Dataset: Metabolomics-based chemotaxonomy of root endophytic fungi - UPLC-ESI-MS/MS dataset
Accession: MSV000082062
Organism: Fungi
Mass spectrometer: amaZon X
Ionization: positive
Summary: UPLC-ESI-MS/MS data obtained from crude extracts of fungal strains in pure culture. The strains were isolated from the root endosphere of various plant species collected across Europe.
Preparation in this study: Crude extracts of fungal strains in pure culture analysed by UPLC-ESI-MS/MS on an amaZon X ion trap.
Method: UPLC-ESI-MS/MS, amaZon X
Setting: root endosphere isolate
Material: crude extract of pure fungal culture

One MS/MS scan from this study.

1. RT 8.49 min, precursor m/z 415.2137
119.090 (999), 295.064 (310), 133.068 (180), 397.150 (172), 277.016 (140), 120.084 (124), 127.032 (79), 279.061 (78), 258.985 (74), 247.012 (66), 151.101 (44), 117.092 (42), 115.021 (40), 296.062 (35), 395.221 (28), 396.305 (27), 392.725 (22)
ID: Tentative composition C24H31O6+. Much of the strong signal is not assigned to this ion.
